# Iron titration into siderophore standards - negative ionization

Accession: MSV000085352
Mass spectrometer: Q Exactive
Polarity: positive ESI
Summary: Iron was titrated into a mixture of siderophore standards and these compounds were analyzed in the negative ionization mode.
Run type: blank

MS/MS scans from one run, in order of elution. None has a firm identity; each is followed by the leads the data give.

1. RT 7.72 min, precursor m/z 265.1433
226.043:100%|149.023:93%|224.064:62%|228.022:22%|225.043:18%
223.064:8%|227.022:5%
Ion C15H21O4+, likely [M+H]+ of C15H20O4; structure open. Some main peaks are unassigned, so the spectrum may be mixed.

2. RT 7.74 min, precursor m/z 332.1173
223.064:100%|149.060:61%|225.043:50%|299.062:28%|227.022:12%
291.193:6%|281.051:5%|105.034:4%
Reads as siloxane background ion. (p = 0.95)

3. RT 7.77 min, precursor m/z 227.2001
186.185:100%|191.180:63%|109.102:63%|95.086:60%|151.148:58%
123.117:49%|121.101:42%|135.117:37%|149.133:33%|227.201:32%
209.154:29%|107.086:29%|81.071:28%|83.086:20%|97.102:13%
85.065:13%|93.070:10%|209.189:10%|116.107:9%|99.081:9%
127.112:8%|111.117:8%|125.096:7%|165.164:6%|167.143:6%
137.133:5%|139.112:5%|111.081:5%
Ion C14H27O2+, likely [M+H]+ of C14H26O2; structure open. (p = 0.98).
Peak formulas, by exact mass: 227.201 = C14H27O2+ precursor; 191.180 = C14H23+ (2 H2O lost); 167.143 = C11H19O+ (C3H8O lost); 165.164 = C12H21+ (C2H6O2 lost); 151.148 = C11H19+ (C3H8O2 lost); 149.133 = C11H17+ (C3H10O2 lost); 139.112 = C9H15O+ (C5H12O lost); 137.133 = C10H17+ (C4H10O2 lost); 127.112 = C8H15O+ (C6H12O lost); 125.096 = C8H13O+ (C6H14O lost); 123.117 = C9H15+ (C5H12O2 lost); 121.101 = C9H13+ (C5H14O2 lost); 111.117 = C8H15+ (C6H12O2 lost); 111.081 = C7H11O+ (C7H16O lost); 109.102 = C8H13+ (C6H14O2 lost); 107.086 = C8H11+ (C6H16O2 lost); 99.081 = C6H11O+ (C8H16O lost); 97.102 = C7H13+ (C7H14O2 lost); 95.086 = C7H11+ (C7H16O2 lost); 93.070 = C7H9+ (C7H18O2 lost); 85.065 = C5H9O+ (C9H18O lost); 83.086 = C6H11+ (C8H16O2 lost); 81.071 = C6H9+ (C8H18O2 lost)

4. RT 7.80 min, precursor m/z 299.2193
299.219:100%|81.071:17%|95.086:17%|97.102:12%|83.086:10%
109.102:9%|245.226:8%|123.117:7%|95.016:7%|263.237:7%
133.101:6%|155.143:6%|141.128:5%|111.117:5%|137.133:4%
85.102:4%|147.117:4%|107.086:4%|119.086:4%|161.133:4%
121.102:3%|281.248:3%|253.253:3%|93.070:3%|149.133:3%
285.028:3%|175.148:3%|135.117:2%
Low-mass fragments fit 97.102 C7H13+, 95.086 C7H11+, 93.070 C7H9+, 85.102 C6H13+, 83.086 C6H11+, 81.071 C6H9+. Ranked ion formulas (unconfirmed): C15H32NaO4+, score 0.09.

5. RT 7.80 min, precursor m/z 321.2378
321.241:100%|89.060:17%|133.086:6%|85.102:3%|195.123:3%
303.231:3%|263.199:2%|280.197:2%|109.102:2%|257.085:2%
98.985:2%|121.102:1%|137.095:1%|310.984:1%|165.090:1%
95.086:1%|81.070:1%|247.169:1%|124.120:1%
Low-mass fragments fit 121.102 C9H13+, 109.102 C8H13+, 95.086 C7H11+, 89.060 C4H9O2+, 85.102 C6H13+, 81.070 C6H9+. Often a marker: 89.060 (polyethylene glycol unit); isomers are possible.

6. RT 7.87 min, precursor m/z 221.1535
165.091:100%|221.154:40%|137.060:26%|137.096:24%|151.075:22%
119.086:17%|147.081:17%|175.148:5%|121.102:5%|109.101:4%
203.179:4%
[M+H]+ of C14H20O2; best candidate, uncertain: 2,6-Di-tert-butyl-1,4-benzoquinone, CC(C)(C)C1=CC(=O)C=C(C(C)(C)C)C1=O. (p = 0.62).
Chance of each structure for C14H20O2 [M+H]+: 2,6-Di-tert-butyl-1,4-benzoquinone, CC(C)(C)C1=CC(=O)C=C(C(C)(C)C)C1=O, p=0.62; CC(C)(C)C1=CC(=O)C(C(C)(C)C)=CC1=O, p=0.07; 2,2,5,7,8-Pentamethyl-6-chromanol, Cc1c(C)c2c(c(C)c1O)CCC(C)(C)O2, p=0.06; 2,6-di(butan-2-yl)cyclohexa-2,5-diene-1,4-dione, CCC(C)C1=CC(=O)C=C(C(C)CC)C1=O, p=0.04; not listed, p=0.21
Peak formulas, by exact mass: 221.154 = C14H21O2+ precursor; 175.148 = C13H19+ (CH2O2 lost); 165.091 = C10H13O2+ (C4H8 lost); 151.075 = C9H11O2+ (C5H10 lost); 147.081 = C10H11O+ (C4H10O lost); 137.096 = C9H13O+ (C5H8O lost); 137.060 = C8H9O2+ (C6H12 lost); 121.102 = C9H13+ (C5H8O2 lost); 119.086 = C9H11+ (C5H10O2 lost); 109.101 = C8H13+ (C6H8O2 lost)

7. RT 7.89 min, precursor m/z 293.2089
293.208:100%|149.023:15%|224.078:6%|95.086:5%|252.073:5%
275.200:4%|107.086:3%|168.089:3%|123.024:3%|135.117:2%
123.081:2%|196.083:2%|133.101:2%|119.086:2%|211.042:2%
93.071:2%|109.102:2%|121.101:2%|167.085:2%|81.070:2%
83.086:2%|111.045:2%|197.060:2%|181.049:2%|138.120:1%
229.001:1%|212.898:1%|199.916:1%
Composition C16H30NaO3+; not identified further. Another ion of the same compound would help confirm this.

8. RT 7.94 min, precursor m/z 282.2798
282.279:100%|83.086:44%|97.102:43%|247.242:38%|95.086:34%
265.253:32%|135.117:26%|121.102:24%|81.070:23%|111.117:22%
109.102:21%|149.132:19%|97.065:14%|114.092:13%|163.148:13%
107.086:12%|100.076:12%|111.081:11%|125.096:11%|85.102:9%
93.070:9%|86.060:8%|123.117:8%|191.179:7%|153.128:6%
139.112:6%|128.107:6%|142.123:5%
A weak lead: FA 18:1 amide, C18H35NO, [M+H]+. (p = 0.52).
Peak formulas, by exact mass: 282.279 = C18H36NO+ precursor; 265.253 = C18H33O+ (NH3 lost); 247.242 = C18H31+ (H2O + NH3 lost); 153.128 = C10H17O+ (C8H19N lost); 149.132 = C11H17+ (C7H19NO lost); 142.123 = C8H16NO+ (C10H20 lost); 139.112 = C9H15O+ (C9H21N lost); 135.117 = C10H15+ (C8H21NO lost); 128.107 = C7H14NO+ (C11H22 lost); 125.096 = C8H13O+ (C10H23N lost); 123.117 = C9H15+ (C9H21NO lost); 121.102 = C9H13+ (C9H23NO lost); 114.092 = C6H12NO+ (C12H24 lost); 111.117 = C8H15+ (C10H21NO lost); 111.081 = C7H11O+ (C11H25N lost); 109.102 = C8H13+ (C10H23NO lost); 107.086 = C8H11+ (C10H25NO lost); 100.076 = C5H10NO+ (C13H26 lost); 97.102 = C7H13+ (C11H23NO lost); 97.065 = C6H9O+ (C12H27N lost); 95.086 = C7H11+ (C11H25NO lost); 93.070 = C7H9+ (C11H27NO lost); 86.060 = C4H8NO+ (C14H28 lost); 85.102 = C6H13+ (C12H23NO lost); 83.086 = C6H11+ (C12H25NO lost); 81.070 = C6H9+

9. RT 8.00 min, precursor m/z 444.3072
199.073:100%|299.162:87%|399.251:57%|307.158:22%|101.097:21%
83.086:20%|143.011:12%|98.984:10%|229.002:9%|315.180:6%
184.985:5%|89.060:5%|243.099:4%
Ion C20H47NO7P+, likely [M+NH4]+ of C20H43O7P; structure open. (p = 0.83).
Chance of each structure for C20H43O7P [M+NH4]+: CCCCCCOCCOP(=O)(OCCOCCCC)OCCOCCCC (in silico), p=0.10; not listed, p=0.90
Peak formulas, by exact mass: 399.251 = C18H40O7P+ (C2H7N lost); 299.162 = C12H28O6P+ (C8H19NO lost); 199.073 = C6H16O5P+; 143.011 = C2H8O5P+; 101.097 = C6H13O+; 98.984 = H4O4P+; 89.060 = C4H9O2+; 83.086 = C6H11+

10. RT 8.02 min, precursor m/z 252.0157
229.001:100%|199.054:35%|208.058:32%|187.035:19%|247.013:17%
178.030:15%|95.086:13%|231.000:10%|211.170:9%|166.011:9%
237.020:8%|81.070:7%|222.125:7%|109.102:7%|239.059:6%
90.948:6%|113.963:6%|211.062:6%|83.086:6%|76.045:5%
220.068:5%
No annotation.

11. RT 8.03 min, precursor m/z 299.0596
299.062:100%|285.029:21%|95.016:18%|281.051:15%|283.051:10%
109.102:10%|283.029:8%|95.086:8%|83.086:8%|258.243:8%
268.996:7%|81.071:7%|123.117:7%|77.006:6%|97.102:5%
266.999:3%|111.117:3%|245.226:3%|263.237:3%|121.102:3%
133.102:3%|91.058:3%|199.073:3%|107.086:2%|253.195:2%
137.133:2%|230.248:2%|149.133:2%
Losses from the precursor: H2O to 281.051. Low-mass fragments fit 133.102 C10H13+, 121.102 C9H13+, 109.102 C8H13+, 107.086 C8H11+, 97.102 C7H13+, 95.086 C7H11+, 83.086 C6H11+, 81.071 C6H9+.

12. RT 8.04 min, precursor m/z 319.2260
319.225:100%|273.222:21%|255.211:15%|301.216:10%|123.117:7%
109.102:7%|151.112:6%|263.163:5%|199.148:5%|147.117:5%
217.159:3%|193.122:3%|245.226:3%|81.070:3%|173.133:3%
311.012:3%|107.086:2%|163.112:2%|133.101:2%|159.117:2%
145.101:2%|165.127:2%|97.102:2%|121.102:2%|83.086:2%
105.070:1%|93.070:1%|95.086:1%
Losses from the precursor: H2O to 301.216, CH2O2 to 273.222, CH2O2 + H2O to 255.211, C2H2O3 to 245.226. Low-mass fragments fit 173.133 C13H17+, 159.117 C12H15+, 151.112 C10H15O+, 147.117 C11H15+, 145.101 C11H13+, 133.101 C10H13+, 123.117 C9H15+, 121.102 C9H13+, 109.102 C8H13+, 107.086 C8H11+, 105.070 C8H9+, 97.102 C7H13+, 95.086 C7H11+, 93.070 C7H9+, 83.086 C6H11+, 81.070 C6H9+.

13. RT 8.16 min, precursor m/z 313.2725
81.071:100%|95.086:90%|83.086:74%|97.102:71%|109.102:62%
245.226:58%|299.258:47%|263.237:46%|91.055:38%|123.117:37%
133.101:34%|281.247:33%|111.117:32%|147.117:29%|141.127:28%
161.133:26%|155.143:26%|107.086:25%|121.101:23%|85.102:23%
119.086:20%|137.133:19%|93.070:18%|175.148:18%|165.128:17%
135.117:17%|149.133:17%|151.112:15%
Probably FA 18:1;O methyl ester, C19H36O3, as [M+H]+. (p = 0.74).
Peak formulas, by exact mass: 299.258 = C18H35O3+ (CH2 lost); 281.247 = C18H33O2+ (CH4O lost); 263.237 = C18H31O+ (CH6O2 lost); 245.226 = C18H29+ (CH8O3 lost); 165.128 = C11H17O+ (C8H20O2 lost); 161.133 = C12H17+ (C7H20O3 lost); 155.143 = C10H19O+ (C9H18O2 lost); 151.112 = C10H15O+ (C9H22O2 lost); 149.133 = C11H17+ (C8H20O3 lost); 147.117 = C11H15+ (C8H22O3 lost); 141.127 = C9H17O+ (C10H20O2 lost); 137.133 = C10H17+ (C9H20O3 lost); 135.117 = C10H15+ (C9H22O3 lost); 133.101 = C10H13+ (C9H24O3 lost); 123.117 = C9H15+ (C10H22O3 lost); 121.101 = C9H13+ (C10H24O3 lost); 119.086 = C9H11+ (C10H26O3 lost); 111.117 = C8H15+; 109.102 = C8H13+; 107.086 = C8H11+; 97.102 = C7H13+; 95.086 = C7H11+; 93.070 = C7H9+; 91.055 = C7H7+; 85.102 = C6H13+; 83.086 = C6H11+; 81.071 = C6H9+

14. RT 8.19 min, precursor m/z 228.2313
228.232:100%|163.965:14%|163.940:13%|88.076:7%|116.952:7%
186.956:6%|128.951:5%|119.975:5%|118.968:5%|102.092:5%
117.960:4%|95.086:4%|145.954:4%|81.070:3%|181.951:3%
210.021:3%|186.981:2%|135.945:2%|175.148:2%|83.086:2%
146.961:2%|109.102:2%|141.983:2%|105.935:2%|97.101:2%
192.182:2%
Composition C14H30NO+; not identified further.

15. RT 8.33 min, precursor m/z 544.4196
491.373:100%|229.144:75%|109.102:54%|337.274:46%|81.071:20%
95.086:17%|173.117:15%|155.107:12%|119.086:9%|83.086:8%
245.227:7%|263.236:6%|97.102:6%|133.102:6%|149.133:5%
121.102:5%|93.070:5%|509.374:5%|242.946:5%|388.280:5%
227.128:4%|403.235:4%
Tentative composition C30H58NO7+.
Peak formulas, by exact mass: 491.373 = C30H51O5+ (2 H2O + NH3 lost); 337.274 = C21H37O3+; 245.227 = C18H29+; 229.144 = C12H21O4+; 227.128 = C12H19O4+; 173.117 = C9H17O3+; 155.107 = C9H15O2+; 149.133 = C11H17+; 133.102 = C10H13+; 121.102 = C9H13+; 119.086 = C9H11+; 109.102 = C8H13+; 97.102 = C7H13+; 95.086 = C7H11+; 93.070 = C7H9+; 83.086 = C6H11+; 81.071 = C6H9+
